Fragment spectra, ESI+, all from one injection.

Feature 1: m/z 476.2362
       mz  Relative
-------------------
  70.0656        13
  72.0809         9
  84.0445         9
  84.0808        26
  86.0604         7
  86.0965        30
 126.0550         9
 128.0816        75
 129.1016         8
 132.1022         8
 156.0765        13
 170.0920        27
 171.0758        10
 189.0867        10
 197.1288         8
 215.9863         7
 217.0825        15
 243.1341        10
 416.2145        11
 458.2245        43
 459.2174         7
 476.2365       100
Mass differences fit C2H4O2 to 416.2145. Ranked ion formulas (unconfirmed): C22H35N3NaO7+ (score 0.57, explains 100%). If right, neutral C22H35N3O7, [M+Na]+. Under C22H35N3NaO7+: fragment formulas: 458.2245 C22H33N3NaO6+, 416.2145 C20H31N3NaO5+, 243.1341 C11H19N2O4+, 215.9863 C3H3N3NaO7+, 197.1288 C10H17N2O2+, 189.0867 C7H13N2O4+, 171.0758 C7H11N2O3+, 170.0920 C7H12N3O2+, 156.0765 C6H10N3O2+, 132.1022 C6H14NO2+, 129.1016 C6H13N2O+, 128.0816 C5H10N3O+, 126.0550 C6H8NO2+, 86.0965 C5H12N+, 86.0604 C4H8NO+, 84.0808 C5H10N+, 84.0445 C4H6NO+, 72.0809 C4H10N+, 70.0656 C4H8N+. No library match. Observed at 75 s.

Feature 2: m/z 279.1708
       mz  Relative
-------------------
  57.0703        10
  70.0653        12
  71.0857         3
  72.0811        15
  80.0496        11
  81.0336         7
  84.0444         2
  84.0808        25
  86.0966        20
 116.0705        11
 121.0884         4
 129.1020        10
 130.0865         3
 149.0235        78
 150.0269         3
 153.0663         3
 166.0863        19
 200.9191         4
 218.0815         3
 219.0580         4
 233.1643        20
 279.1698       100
Tentative composition C15H23N2O3+. Confidence 0.82. Observed at 73 s.
Peak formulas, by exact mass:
57.0703 C4H9+
70.0653 C4H8N+
72.0811 C4H10N+
80.0496 C5H6N+
81.0336 C5H5O+
84.0808 C5H10N+
86.0966 C5H12N+
116.0705 C5H10NO2+
129.1020 C6H13N2O+
149.0235 C8H5O3+
166.0863 C9H12NO2+
233.1643 C14H21N2O+ (CH2O2 lost)
279.1698 C15H23N2O3+ (precursor)

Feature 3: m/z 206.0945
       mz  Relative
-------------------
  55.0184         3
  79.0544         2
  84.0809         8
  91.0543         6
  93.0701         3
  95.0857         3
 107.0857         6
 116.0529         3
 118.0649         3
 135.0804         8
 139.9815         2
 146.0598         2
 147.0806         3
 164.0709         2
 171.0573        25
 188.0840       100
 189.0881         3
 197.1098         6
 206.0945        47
Tentative composition C9H17ClNO2+. Confidence 0.72. Observed at 74 s.
Peak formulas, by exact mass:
84.0809 C5H10N+
91.0543 C7H7+
107.0857 C8H11+ (CH6ClNO2 lost)
171.0573 C9H12ClO+ (H2O + NH3 lost)
188.0840 C9H15ClNO+ (H2O lost)
206.0945 C9H17ClNO2+ (precursor)

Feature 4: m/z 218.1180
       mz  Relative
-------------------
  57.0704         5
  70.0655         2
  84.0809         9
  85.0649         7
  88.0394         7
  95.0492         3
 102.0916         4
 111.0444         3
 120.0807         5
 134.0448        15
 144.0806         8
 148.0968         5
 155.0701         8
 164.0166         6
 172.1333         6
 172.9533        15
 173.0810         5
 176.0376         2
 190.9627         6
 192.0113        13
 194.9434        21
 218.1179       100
Tentative composition C13H16NO2+. Possibly formed in the source. Observed at 73 s.

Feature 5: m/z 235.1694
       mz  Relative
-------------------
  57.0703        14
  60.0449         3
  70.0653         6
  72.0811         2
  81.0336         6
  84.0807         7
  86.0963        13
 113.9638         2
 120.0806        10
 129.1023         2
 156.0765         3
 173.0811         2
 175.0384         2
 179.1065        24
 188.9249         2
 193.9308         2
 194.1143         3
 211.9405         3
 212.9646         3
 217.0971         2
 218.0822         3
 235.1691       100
Mass differences fit C4H8 to 179.1065. Small ions: 86.0963 C5H12N+, 84.0807 C5H10N+, 81.0336 C5H5O+, 72.0811 C4H10N+, 70.0653 C4H8N+, 57.0703 C4H9+. Formula: undetermined. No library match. Observed at 73 s.

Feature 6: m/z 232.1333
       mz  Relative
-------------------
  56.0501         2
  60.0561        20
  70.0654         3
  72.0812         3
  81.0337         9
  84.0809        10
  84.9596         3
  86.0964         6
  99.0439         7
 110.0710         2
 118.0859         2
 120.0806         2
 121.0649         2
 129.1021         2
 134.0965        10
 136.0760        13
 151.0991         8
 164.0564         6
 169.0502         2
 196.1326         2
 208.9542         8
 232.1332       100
Tentative composition C14H18NO2+. This ion alone may not settle the call. Confidence 0.65. Observed at 74 s.
Peak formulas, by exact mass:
56.0501 C3H6N+
70.0654 C4H8N+
72.0812 C4H10N+
81.0337 C5H5O+
84.0809 C5H10N+
86.0964 C5H12N+
99.0439 C5H7O2+
118.0859 C5H12NO2+
120.0806 C8H10N+
121.0649 C8H9O+
134.0965 C9H12N+ (C5H6O2 lost)
136.0760 C8H10NO+ (C6H8O lost)
151.0991 C9H13NO+•
232.1332 C14H18NO2+ (precursor)

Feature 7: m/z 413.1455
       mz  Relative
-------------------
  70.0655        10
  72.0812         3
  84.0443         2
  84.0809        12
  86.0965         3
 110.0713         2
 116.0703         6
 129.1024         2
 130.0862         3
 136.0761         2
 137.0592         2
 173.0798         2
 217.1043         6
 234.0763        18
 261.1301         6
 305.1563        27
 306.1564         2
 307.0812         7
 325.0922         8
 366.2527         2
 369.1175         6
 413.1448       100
Small ions: 136.0761 C8H10NO+, 130.0862 C6H12NO2+, 129.1024 C6H13N2O+, 116.0703 C5H10NO2+, 110.0713 C5H8N3+, 86.0965 C5H12N+, 84.0809 C5H10N+, 84.0443 C4H6NO+, 72.0812 C4H10N+, 70.0655 C4H8N+. Formula: undetermined. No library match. Observed at 72 s.

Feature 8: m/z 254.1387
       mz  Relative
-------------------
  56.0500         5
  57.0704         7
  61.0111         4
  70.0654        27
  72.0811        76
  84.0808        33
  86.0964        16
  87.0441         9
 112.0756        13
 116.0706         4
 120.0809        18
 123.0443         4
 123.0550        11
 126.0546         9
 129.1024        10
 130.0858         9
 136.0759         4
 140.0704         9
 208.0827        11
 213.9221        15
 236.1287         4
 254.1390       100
Ion C13H20NO4+, likely [M+H]+ of C13H19NO4; structure open. Confidence 0.74. Observed at 73 s.
Peak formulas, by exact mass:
56.0500 C3H6N+
57.0704 C4H9+
70.0654 C4H8N+
72.0811 C4H10N+
84.0808 C5H10N+
86.0964 C5H12N+
87.0441 C4H7O2+
112.0756 C6H10NO+
116.0706 C5H10NO2+
120.0809 C8H10N+
123.0443 C7H7O2+
126.0546 C6H8NO2+
130.0858 C6H12NO2+
136.0759 C8H10NO+
140.0704 C7H10NO2+
236.1287 C13H18NO3+ (H2O lost)
254.1390 C13H20NO4+ (precursor)

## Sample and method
Species: Homo sapiens
Acquired on: Q Exactive
Study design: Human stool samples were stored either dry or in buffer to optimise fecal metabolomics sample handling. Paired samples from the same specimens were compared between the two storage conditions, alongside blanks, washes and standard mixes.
Material: stool
Treatment: stored in buffer
Method: C18 RP UHPLC positive, Q Exactive
Data set: Neurogerm Core buffer-stored samples.
